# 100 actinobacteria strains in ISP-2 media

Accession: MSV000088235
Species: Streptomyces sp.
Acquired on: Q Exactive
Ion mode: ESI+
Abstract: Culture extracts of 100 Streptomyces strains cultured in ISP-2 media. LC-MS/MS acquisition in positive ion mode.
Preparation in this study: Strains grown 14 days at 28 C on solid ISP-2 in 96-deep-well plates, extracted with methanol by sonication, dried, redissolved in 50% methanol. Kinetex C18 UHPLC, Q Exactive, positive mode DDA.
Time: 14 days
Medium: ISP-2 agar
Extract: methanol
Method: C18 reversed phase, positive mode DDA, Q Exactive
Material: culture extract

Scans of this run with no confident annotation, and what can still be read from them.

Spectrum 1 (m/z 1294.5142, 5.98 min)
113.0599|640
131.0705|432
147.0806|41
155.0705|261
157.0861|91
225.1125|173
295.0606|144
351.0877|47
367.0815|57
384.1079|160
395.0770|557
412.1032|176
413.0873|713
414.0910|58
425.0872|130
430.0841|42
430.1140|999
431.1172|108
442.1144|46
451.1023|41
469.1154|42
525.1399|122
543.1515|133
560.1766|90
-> Small ions: 157.0861 C8H13O3+, 155.0705 C8H11O3+, 131.0705 C6H11O3+, 113.0599 C6H9O2+. No confident formula. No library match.

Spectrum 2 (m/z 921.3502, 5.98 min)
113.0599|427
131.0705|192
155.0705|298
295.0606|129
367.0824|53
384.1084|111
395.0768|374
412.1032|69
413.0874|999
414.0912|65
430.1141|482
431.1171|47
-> Small ions: 155.0705 C8H11O3+, 131.0705 C6H11O3+, 113.0599 C6H9O2+. No confident formula. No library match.

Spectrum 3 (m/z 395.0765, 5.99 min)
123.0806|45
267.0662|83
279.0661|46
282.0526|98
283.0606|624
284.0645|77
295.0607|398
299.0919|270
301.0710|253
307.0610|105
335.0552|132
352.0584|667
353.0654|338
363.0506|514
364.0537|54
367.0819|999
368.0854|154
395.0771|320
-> Ion C21H15O8+, likely [M+H]+ of C21H14O8; structure open. Confidence 0.73.
Peak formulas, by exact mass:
267.0662 = C16H11O4+ (loss of C5H4O4)
279.0661 = C17H11O4+ (loss of C4H4O4)
283.0606 = C16H11O5+ (loss of C5H4O3)
295.0607 = C17H11O5+ (loss of C4H4O3)
307.0610 = C18H11O5+ (loss of C3H4O3)
335.0552 = C19H11O6+ (loss of C2H4O2)
352.0584 = C19H12O7+•
353.0654 = C19H13O7+ (loss of C2H2O)
363.0506 = C20H11O7+ (loss of CH4O)
367.0819 = C20H15O7+ (loss of CO)
395.0771 = precursor

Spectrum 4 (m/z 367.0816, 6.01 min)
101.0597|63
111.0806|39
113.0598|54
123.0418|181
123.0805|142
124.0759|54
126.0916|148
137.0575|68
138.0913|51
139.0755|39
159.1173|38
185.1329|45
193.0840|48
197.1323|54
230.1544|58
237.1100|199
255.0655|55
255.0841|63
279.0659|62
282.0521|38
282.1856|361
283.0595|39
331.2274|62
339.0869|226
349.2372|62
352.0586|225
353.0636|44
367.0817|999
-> Neutral losses: CO to 339.0869. Small ions: 159.1173 C12H15+, 126.0916 C7H12NO+, 124.0759 C7H10NO+, 123.0805 C8H11O+, 113.0598 C6H9O2+, 111.0806 C7H11O+. No confident formula. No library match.

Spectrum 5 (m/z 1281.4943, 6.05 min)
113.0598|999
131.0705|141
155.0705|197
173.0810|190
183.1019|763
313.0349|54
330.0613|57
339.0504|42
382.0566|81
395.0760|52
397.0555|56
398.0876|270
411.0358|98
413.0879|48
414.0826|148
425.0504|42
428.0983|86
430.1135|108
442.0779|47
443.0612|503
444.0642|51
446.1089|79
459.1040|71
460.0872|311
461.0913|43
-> Small ions: 155.0705 C8H11O3+, 131.0705 C6H11O3+, 113.0598 C6H9O2+. No confident formula. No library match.

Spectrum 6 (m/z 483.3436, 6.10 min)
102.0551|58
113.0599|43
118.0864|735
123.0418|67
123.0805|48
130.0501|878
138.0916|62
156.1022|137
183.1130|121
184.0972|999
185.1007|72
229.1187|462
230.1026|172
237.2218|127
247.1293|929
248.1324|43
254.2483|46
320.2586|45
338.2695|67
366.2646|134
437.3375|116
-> Tentative composition C26H47N2O6+. Class: Carboxylic acids and derivatives. Confidence 0.86.
Peak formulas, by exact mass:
102.0551 = C4H8NO2+
113.0599 = C6H9O2+
118.0864 = C5H12NO2+
123.0805 = C8H11O+
130.0501 = C5H8NO3+
138.0916 = C8H12NO+
156.1022 = C8H14NO2+
183.1130 = C9H15N2O2+
184.0972 = C9H14NO3+
229.1187 = C10H17N2O4+
230.1026 = C10H16NO5+
237.2218 = C16H29O+
247.1293 = C10H19N2O5+
254.2483 = C16H32NO+
320.2586 = C20H34NO2+ (loss of C6H13NO4)
338.2695 = C20H36NO3+ (loss of C6H11NO3)
366.2646 = C21H36NO4+ (loss of C5H11NO2)
437.3375 = C25H45N2O4+ (loss of CH2O2)

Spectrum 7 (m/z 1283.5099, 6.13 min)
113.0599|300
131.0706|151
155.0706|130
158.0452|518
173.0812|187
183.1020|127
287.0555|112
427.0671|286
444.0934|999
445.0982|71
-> Small ions: 155.0706 C8H11O3+, 131.0706 C6H11O3+, 113.0599 C6H9O2+. No confident formula. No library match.

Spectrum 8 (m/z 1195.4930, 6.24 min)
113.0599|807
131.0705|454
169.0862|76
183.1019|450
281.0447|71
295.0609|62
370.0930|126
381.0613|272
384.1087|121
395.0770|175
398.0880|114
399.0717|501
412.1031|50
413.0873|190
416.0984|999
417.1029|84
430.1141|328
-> Small ions: 131.0705 C6H11O3+, 113.0599 C6H9O2+. No confident formula. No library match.
